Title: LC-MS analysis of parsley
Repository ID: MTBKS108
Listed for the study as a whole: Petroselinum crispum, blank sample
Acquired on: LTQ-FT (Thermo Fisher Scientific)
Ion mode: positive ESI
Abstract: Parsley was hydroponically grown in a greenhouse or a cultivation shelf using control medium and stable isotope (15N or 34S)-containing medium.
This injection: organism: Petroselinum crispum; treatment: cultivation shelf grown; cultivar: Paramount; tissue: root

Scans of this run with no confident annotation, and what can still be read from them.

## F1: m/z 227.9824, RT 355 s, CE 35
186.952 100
Likely inorganic or metal-containing ion. This scan alone may not settle the call.

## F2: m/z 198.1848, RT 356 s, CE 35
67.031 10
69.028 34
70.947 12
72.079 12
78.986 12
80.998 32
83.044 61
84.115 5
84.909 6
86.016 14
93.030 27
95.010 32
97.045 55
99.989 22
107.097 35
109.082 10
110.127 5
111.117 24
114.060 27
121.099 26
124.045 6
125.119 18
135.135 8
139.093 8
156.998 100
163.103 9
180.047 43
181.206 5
Ion formula probably C12H24NO+. This scan alone may not settle the call. Some main peaks are unassigned, so the spectrum may be mixed.

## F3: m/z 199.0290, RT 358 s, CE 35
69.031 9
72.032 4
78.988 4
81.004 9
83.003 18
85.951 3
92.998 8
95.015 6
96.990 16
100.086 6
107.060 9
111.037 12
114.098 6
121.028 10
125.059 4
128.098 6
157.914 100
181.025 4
By mass alone: 107.060 C6H7N2+.

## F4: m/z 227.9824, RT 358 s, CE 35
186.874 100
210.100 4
Likely inorganic or metal-containing ion.

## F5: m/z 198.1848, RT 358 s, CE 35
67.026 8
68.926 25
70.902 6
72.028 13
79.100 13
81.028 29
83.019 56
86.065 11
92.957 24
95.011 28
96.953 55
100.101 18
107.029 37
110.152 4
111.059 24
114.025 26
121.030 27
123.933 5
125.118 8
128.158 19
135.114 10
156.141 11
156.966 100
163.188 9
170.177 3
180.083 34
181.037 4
Ion formula probably C12H24NO+. This scan alone may not settle the call. Some main peaks are unassigned, so the spectrum may be mixed.

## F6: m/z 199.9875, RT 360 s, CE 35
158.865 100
Likely inorganic or metal-containing ion.

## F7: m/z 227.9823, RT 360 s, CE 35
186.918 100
Likely inorganic or metal-containing ion. This scan alone may not settle the call.

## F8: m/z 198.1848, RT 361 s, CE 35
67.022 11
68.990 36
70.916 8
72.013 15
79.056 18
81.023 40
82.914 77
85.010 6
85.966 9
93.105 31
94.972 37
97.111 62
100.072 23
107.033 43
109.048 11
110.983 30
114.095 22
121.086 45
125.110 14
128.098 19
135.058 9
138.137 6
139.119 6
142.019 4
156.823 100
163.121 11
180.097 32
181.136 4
Ion formula probably C12H24NO+. This scan alone may not settle the call. Some main peaks are unassigned, so the spectrum may be mixed.

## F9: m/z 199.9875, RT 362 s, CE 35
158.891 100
Likely inorganic or metal-containing ion. The spectrum may be mixed.

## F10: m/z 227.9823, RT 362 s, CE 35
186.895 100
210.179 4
Likely inorganic or metal-containing ion. This scan alone may not settle the call.

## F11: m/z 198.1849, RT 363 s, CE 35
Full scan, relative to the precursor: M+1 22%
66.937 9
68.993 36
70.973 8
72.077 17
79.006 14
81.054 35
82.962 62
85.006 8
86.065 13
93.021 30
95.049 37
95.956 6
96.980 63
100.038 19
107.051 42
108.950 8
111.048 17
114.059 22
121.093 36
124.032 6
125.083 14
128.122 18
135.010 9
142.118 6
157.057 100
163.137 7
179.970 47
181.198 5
Ion formula probably C12H24NO+. This scan alone may not settle the call. Some main peaks are unassigned, so the spectrum may be mixed.

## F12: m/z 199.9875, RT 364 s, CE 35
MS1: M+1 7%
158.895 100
Likely inorganic or metal-containing ion. This scan alone may not settle the call.

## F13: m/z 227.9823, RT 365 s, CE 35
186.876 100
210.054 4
Likely inorganic or metal-containing ion.

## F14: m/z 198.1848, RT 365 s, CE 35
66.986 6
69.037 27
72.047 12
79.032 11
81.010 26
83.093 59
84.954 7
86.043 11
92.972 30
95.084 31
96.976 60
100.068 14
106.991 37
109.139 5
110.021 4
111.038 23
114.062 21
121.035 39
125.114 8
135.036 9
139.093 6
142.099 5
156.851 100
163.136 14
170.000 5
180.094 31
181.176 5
Ion formula probably C12H24NO+. Some main peaks are unassigned, so the spectrum may be mixed.

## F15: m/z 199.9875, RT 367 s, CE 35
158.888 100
Likely inorganic or metal-containing ion. This scan alone may not settle the call. The spectrum may be mixed.

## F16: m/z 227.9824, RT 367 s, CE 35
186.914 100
Likely inorganic or metal-containing ion. This scan alone may not settle the call.

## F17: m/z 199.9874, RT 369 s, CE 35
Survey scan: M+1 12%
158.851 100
Likely inorganic or metal-containing ion. This scan alone may not settle the call.

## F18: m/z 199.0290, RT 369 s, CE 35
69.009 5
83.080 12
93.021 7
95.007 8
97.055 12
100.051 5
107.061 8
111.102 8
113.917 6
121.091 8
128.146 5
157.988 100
By mass alone: 107.061 C6H7N2+, 69.009 C2HN2O+.

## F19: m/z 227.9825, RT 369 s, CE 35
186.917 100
Likely inorganic or metal-containing ion. This scan alone may not settle the call.
